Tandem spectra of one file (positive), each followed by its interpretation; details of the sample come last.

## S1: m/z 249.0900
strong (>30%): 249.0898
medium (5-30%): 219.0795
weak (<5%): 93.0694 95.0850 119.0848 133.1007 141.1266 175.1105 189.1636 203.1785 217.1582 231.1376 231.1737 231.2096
Mass differences fit CH2O to 219.0795. Fragments with one fitting formula: 141.1266 C9H17O+, 95.0850 C7H11+, 93.0694 C7H9+. RT = 9.2 min

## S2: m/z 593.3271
strong (>30%): 405.2233 [C21H34NaO6+] 421.2182 [C21H34NaO7+] 593.3274 [C30H50NaO10+ precursor]
medium (5-30%): 195.0985 [C9H16NaO3+] 211.0934 [C9H16NaO4+] 227.1271 [C12H19O4+] 383.2413 [C21H35O6+] 399.2366 [C21H35O7+] 406.2266 422.2213
weak (<5%): 109.1009 173.1166 [C9H17O3+] 189.1117 249.1086
Tentative composition C30H50NaO10+. RT = 9.3 min

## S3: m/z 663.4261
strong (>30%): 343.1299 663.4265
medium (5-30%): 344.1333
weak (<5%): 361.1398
Tentative composition C32H64NaO12+. Another ion of the same compound would help confirm this. RT = 9.2 min

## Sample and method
Source given for the study: environmental samples
Acquired on: LTQ Orbitrap Elite
Material: aerosol
Method: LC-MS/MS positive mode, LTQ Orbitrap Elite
Setting: coastal air
Latitude and longitude as deposited: 32.54 N, 117.12 W
Site: Border Field
Study: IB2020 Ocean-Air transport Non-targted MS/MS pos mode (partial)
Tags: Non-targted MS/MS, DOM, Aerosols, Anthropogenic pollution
